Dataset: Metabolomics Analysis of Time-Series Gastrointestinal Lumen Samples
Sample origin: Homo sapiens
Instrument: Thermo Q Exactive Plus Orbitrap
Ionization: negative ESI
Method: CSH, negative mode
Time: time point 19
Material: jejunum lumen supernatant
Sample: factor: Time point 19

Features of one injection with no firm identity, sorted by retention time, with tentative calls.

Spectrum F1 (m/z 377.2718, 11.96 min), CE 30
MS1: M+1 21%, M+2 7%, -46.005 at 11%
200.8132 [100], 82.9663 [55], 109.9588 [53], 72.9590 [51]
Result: Best ion formula, uncertain: C23H37O4-. Much of the strong signal is not assigned to this ion.

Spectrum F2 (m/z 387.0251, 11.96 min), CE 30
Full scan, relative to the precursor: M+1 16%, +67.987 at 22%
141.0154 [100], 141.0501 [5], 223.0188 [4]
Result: Likely salt cluster ion: C10H15O10Na4-.

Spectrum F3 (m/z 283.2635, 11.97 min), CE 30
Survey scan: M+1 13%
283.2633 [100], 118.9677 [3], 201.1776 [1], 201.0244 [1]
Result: Ion formula C18H35O2-; adduct and structure open. A better scan would help confirm this.

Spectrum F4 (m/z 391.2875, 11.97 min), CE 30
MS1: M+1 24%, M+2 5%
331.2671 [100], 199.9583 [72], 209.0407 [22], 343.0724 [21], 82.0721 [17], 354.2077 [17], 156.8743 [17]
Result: Best ion formula, uncertain: C24H39O4-. A better scan would help confirm this.

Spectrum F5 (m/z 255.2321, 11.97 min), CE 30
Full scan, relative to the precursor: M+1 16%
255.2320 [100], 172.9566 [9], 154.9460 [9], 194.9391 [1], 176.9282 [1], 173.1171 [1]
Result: Best ion formula, uncertain: C16H31O2-.

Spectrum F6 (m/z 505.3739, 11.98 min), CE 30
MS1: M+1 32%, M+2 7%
445.3522 [100] (C25H49O6-), 331.2660 [20], 176.9868 [5], 465.6674 [4], 94.9235 [3], 82.9882 [3], 264.0490 [3], 141.9744 [3]
Result: Ion formula C27H53O8-; adduct and structure open. A better scan would help confirm this.

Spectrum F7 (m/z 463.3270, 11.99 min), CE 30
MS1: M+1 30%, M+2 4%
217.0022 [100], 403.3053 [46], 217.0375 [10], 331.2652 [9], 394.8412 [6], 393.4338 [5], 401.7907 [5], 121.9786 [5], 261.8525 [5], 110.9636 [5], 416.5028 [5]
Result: Best ion formula, uncertain: C24H47O8-. A better scan would help confirm this. Much of the strong signal is not assigned to this ion.

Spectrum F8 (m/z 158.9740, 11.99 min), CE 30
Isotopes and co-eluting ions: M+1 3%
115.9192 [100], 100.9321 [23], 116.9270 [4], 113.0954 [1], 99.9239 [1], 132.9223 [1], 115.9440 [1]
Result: Likely inorganic or metal-containing ion.

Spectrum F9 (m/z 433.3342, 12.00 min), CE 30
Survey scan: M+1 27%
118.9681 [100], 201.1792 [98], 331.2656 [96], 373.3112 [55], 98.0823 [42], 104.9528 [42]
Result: Best ion formula, uncertain: C27H45O4-. A better scan would help confirm this. Much of the strong signal is not assigned to this ion.

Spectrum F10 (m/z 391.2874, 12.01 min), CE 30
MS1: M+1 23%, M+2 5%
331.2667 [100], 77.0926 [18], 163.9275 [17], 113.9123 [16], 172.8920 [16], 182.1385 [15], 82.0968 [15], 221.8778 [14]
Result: Best ion formula, uncertain: C24H39O4-.

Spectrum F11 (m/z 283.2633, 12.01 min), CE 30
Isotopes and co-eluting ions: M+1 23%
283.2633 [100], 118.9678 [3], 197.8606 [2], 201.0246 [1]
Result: Ion formula C18H35O2-; adduct and structure open. A better scan would help confirm this.

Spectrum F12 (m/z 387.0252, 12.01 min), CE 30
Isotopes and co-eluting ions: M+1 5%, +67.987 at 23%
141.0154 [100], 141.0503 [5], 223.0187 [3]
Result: Likely salt cluster ion: C10H15O10Na4-.

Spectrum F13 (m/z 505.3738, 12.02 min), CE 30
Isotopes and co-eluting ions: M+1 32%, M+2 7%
445.3523 [100] (C25H49O6-), 331.2666 [18], 199.9528 [9], 176.9866 [9], 199.9707 [5], 221.9125 [4], 225.0913 [4], 126.1214 [4]
Result: Ion formula C27H53O8-; adduct and structure open. A better scan would help confirm this.

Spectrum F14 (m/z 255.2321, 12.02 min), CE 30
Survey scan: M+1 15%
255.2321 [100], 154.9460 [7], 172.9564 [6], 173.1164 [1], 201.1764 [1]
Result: Best ion formula, uncertain: C16H31O2-.

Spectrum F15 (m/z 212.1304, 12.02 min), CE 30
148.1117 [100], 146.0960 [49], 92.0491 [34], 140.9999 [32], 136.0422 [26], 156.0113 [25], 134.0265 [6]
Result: Tentative formulas, best first: C11H18NO3- (56% of fragment height). The first would be C11H19NO3 as [M-H]-. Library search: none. The spectrum may be mixed.
